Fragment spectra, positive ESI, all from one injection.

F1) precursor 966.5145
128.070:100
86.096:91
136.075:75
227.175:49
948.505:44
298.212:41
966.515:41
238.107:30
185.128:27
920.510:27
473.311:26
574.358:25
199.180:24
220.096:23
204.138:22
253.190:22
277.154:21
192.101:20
Precursor loses H2O to 948.505, CH2O2 to 920.510. Fragments with one fitting formula: 136.075 C8H10NO+, 128.070 C6H10NO2+, 86.096 C5H12N+. Retention time: 342 s.

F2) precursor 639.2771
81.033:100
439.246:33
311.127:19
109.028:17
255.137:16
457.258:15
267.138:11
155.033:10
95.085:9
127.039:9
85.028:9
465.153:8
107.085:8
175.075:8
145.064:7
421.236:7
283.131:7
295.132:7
Fragments with one fitting formula: 155.033 C7H7O4+, 127.039 C6H7O3+, 109.028 C6H5O2+, 107.085 C8H11+, 95.085 C7H11+, 85.028 C4H5O2+, 81.033 C5H5O+. Ranked ion formulas (unconfirmed): C35H43O11+, score 0.38. Retention time: 338 s.

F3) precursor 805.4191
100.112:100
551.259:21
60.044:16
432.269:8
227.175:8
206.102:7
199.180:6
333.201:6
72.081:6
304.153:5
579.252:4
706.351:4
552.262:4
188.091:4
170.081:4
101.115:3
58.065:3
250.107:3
Fragments with one fitting formula: 100.112 C6H14N+, 72.081 C4H10N+, 60.044 C2H6NO+. Retention time: 347 s.

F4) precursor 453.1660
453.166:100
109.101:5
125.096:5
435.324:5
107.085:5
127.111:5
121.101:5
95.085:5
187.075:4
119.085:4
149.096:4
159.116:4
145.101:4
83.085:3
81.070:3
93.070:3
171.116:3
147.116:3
Tentative composition C24H30KO6+. Retention time: 346 s.
Peak assignments: 453.166 C24H30KO6+ precursor | 187.075 C12H11O2+ | 171.116 C13H15+ | 159.116 C12H15+ | 149.096 C10H13O+ | 147.116 C11H15+ | 145.101 C11H13+ | 127.111 C8H15O+ | 125.096 C8H13O+ | 119.085 C9H11+ | 109.101 C8H13+ | 107.085 C8H11+ | 95.085 C7H11+ | 93.070 C7H9+ | 83.085 C6H11+ | 81.070 C6H9+

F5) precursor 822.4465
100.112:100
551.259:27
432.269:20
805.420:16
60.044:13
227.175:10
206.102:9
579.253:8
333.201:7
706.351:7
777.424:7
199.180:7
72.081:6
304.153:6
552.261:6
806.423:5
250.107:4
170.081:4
Precursor loses NH3 to 805.420. Fragments with one fitting formula: 100.112 C6H14N+, 72.081 C4H10N+, 60.044 C2H6NO+. Retention time: 347 s.

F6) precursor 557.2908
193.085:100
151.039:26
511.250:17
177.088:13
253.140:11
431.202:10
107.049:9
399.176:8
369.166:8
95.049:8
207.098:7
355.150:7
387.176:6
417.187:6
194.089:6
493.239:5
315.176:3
Precursor loses C2H6O to 511.250. Fragments with one fitting formula: 107.049 C7H7O+, 95.049 C6H7O+. Retention time: 336 s.

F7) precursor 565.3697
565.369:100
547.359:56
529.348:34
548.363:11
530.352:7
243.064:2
Ion C30H54NaO8+, likely [M+Na]+ of C30H54O8; structure open. Retention time: 341 s.
Peak assignments: 565.369 C30H54NaO8+ precursor | 547.359 C30H52NaO7+ (loss of H2O)

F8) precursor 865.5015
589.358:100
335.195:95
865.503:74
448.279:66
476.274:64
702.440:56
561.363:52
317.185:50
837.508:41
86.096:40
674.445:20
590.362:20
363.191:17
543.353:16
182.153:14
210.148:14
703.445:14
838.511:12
Precursor loses CO to 837.508. Fragments with one fitting formula: 86.096 C5H12N+. Retention time: 340 s.

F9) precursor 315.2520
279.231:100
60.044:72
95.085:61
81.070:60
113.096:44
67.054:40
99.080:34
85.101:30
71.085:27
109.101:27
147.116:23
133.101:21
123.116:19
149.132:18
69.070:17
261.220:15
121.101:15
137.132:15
Tentatively the lipid FA 18:1;O2 (C18H34O4, [M+H]+). Retention time: 346 s.
Peak assignments: 279.231 C18H31O2+ (loss of 2 H2O) | 261.220 C18H29O+ (loss of 3 H2O) | 149.132 C11H17+ (loss of C7H18O4) | 147.116 C11H15+ (loss of C7H20O4) | 137.132 C10H17+ (loss of C8H18O4) | 133.101 C10H13+ (loss of C8H22O4) | 123.116 C9H15+ (loss of C9H20O4) | 113.096 C7H13O+ | 109.101 C8H13+ | 99.080 C6H11O+ | 95.085 C7H11+ | 85.101 C6H13+ | 81.070 C6H9+ | 71.085 C5H11+ | 69.070 C5H9+ | 67.054 C5H7+

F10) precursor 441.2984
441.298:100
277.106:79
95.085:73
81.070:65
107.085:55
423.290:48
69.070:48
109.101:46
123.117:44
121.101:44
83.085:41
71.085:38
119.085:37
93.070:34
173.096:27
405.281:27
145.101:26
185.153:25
Tentative composition C28H41O4+. Retention time: 349 s.
Peak assignments: 441.298 C28H41O4+ precursor | 185.153 C11H21O2+ | 173.096 C12H13O+ | 145.101 C11H13+ | 123.117 C9H15+ | 119.085 C9H11+ | 109.101 C8H13+ | 107.085 C8H11+ | 95.085 C7H11+ | 93.070 C7H9+ | 83.085 C6H11+ | 81.070 C6H9+ | 71.085 C5H11+ | 69.070 C5H9+

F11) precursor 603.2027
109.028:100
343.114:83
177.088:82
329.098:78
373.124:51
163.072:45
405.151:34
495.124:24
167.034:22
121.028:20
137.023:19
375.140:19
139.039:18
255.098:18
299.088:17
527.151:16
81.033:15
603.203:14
Fragments with one fitting formula: 139.039 C7H7O3+, 109.028 C6H5O2+, 81.033 C5H5O+. Ranked ion formulas (unconfirmed): C28H36NaO13+, score 0.41. Retention time: 334 s.

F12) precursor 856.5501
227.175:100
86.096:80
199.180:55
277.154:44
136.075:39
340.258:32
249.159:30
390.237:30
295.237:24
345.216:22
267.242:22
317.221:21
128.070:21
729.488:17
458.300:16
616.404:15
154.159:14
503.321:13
Fragments with one fitting formula: 154.159 C10H20N+, 136.075 C8H10NO+, 128.070 C6H10NO2+, 86.096 C5H12N+. Retention time: 351 s.

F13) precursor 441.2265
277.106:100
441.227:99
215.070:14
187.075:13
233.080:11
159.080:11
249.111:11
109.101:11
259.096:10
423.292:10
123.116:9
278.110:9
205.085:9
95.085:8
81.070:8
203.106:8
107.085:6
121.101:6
Ion C26H33O6+, likely [M+H]+ of C26H32O6; structure open. Retention time: 335 s.
Peak assignments: 441.227 C26H33O6+ precursor | 277.106 C15H17O5+ (loss of C11H16O) | 259.096 C15H15O4+ (loss of C11H18O2) | 249.111 C14H17O4+ (loss of C12H16O2) | 233.080 C13H13O4+ | 215.070 C13H11O3+ | 205.085 C12H13O3+ | 203.106 C13H15O2+ | 187.075 C12H11O2+ | 159.080 C11H11O+ | 123.116 C9H15+ | 109.101 C8H13+ | 107.085 C8H11+ | 95.085 C7H11+ | 81.070 C6H9+

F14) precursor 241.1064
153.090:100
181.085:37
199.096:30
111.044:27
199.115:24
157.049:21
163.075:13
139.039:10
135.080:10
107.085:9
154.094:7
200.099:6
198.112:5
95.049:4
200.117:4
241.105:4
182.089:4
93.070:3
Ion C12H17O5+, likely [M+H]+ of C12H16O5; structure open. Retention time: 345 s.
Peak assignments: 241.105 C12H17O5+ precursor | 199.096 C10H15O4+ (loss of C2H2O) | 181.085 C10H13O3+ (loss of C2H4O2) | 163.075 C10H11O2+ (loss of C2H6O3) | 157.049 C7H9O4+ (loss of C5H8O) | 153.090 C9H13O2+ (loss of C3H4O3) | 139.039 C7H7O3+ (loss of C5H10O2) | 135.080 C9H11O+ (loss of C3H6O4) | 111.044 C6H7O2+ (loss of C6H10O3) | 107.085 C8H11+ (loss of C4H6O5) | 95.049 C6H7O+ (loss of C6H10O4)

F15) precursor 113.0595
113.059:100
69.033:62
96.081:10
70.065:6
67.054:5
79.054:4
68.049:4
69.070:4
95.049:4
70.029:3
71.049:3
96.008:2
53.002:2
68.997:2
Tentatively (Hydroxyethyl)methacrylate, C=C(C)C(=O)OCCO (C6H10O3, [M+H-H2O]+). Retention time: 350 s.
Peak assignments: 113.059 C6H9O2+ precursor | 95.049 C6H7O+ (loss of H2O) | 71.049 C4H7O+ (loss of C2H2O) | 69.070 C5H9+ (loss of CO2) | 69.033 C4H5O+ (loss of C2H4O) | 67.054 C5H7+ (loss of CH2O2)
Ranked candidates for C6H10O3 [M+H-H2O]+: (Hydroxyethyl)methacrylate, C=C(C)C(=O)OCCO, p=0.67 | not listed, p=0.33

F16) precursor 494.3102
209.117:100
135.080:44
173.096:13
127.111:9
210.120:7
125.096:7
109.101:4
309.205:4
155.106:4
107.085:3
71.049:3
Likely CCCCOCCOCC(O)COc1ccc(C(C)(C)c2ccc(OCC(O)CO)cc2)cc1 (C27H40O7, [M+NH4]+). Retention time: 340 s.
Peak assignments: 209.117 C12H17O3+ | 173.096 C12H13O+ | 135.080 C9H11O+ | 127.111 C8H15O+ | 125.096 C8H13O+ | 109.101 C8H13+
Ranked candidates for C27H40O7 [M+NH4]+: CCCCOCCOCC(O)COc1ccc(C(C)(C)c2ccc(OCC(O)CO)cc2)cc1, p=0.76 | not listed, p=0.24

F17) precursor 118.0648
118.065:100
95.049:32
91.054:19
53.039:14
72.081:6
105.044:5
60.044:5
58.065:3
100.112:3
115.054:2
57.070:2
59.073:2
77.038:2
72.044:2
The ion is C8H8N+. A better scan would help confirm this. Retention time: 335 s.

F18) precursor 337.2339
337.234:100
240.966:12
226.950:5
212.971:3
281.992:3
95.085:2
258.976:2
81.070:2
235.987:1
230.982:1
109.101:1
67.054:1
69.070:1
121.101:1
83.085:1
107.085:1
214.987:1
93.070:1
Tentative composition C18H34NaO4+. Retention time: 346 s.

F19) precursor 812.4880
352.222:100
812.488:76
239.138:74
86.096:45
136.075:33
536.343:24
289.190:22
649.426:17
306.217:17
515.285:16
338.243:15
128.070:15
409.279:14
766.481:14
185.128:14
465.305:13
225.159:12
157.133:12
Precursor loses CH2O2 to 766.481. Fragments with one fitting formula: 157.133 C8H17N2O+, 136.075 C8H10NO+, 128.070 C6H10NO2+, 86.096 C5H12N+. Retention time: 335 s.

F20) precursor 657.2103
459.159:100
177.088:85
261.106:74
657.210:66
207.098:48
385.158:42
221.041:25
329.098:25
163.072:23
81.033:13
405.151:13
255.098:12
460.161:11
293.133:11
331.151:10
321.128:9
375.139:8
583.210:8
Fragments with one fitting formula: 81.033 C5H5O+. Retention time: 334 s.

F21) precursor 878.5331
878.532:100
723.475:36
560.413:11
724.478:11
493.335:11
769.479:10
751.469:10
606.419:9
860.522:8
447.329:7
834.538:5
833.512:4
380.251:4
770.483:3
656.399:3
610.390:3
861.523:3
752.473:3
Precursor loses H2O to 860.522, CH3NO to 833.512. Retention time: 353 s.

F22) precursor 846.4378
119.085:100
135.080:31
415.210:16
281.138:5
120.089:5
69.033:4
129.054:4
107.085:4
Tentatively Dimethyldibenzylidene sorbitol, Cc1ccc(C2OC3COC(c4ccc(C)c(C)c4)OC3C(C(O)CO)O2)cc1C or a related isomer (C24H30O6, [2M+NH4]+). Another ion of the same compound would help confirm this. Retention time: 346 s.
Peak assignments: 415.210 C24H31O6+ | 281.138 C15H21O5+ | 135.080 C9H11O+ | 129.054 C6H9O3+ | 119.085 C9H11+ | 69.033 C4H5O+

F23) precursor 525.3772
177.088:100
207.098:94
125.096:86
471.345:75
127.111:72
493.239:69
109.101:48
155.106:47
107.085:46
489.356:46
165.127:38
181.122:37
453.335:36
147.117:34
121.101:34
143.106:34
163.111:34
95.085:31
Ion C30H53O7+, likely [M+H]+ of C30H52O7; structure open. Class: Prenol lipids. Retention time: 348 s.
Peak assignments: 489.356 C30H49O5+ (loss of 2 H2O) | 471.345 C30H47O4+ (loss of 3 H2O) | 453.335 C30H45O3+ (loss of H8O4) | 181.122 C11H17O2+ | 165.127 C11H17O+ | 163.111 C11H15O+ | 155.106 C9H15O2+ | 147.117 C11H15+ | 143.106 C8H15O2+ | 127.111 C8H15O+ | 125.096 C8H13O+ | 109.101 C8H13+ | 107.085 C8H11+ | 95.085 C7H11+
Ranked candidates for C30H52O7 [M+H]+: Pseudodehydrothyrsiferol, C=C(CCC(O)C1(C)CCC(C(C)(C)O)O1)C1CCC2OC(C3(C)CCC(C(C)(C)O)O3)CCC2(C)O1, p=0.08 | CC(CO)C1CCC(C)(C2CCC(C)(C3CCC(C4(C)CCC(C5(C)CCC(C(C)(C)O)O5)O4)O3)O2)O1, p=0.03 | not listed, p=0.89

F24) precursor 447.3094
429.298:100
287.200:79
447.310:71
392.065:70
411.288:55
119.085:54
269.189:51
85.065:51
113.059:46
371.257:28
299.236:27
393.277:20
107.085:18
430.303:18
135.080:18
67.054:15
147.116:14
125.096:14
Ion C27H43O5+, likely [M+H]+ of C27H42O5; structure open. Retention time: 345 s.
Peak assignments: 447.310 C27H43O5+ precursor | 429.298 C27H41O4+ (loss of H2O) | 411.288 C27H39O3+ (loss of 2 H2O) | 393.277 C27H37O2+ (loss of 3 H2O) | 371.257 C24H35O3+ (loss of C3H8O2) | 299.236 C21H31O+ (loss of C6H12O4) | 287.200 C19H27O2+ (loss of C8H16O3) | 269.189 C19H25O+ (loss of C8H18O4) | 147.116 C11H15+ | 135.080 C9H11O+ | 125.096 C8H13O+ | 119.085 C9H11+ | 113.059 C6H9O2+ | 107.085 C8H11+ | 85.065 C5H9O+ | 67.054 C5H7+

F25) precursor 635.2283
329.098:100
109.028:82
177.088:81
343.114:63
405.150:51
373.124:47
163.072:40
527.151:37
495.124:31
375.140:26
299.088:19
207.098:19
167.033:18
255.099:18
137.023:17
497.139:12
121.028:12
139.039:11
Fragments with one fitting formula: 139.039 C7H7O3+, 109.028 C6H5O2+. Retention time: 334 s.

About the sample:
Organism: Alternaria
Acquired on: Q Exactive
Study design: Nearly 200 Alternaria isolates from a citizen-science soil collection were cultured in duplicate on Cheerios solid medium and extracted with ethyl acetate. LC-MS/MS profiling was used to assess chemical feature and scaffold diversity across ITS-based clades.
Preparation in this study: 3 weeks solid Cheerios culture, ethyl acetate extraction, resuspended in 9:1 methanol-water with sulfadimethoxine; Vanquish C18 (Kinetex) reverse phase, Q Exactive Plus, positive ESI.
This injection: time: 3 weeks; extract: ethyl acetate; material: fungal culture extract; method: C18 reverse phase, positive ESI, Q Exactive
Dataset: Chemical and Genetic Fungal Diversity
Keywords: LCMS, ALTERNARIA
MassIVE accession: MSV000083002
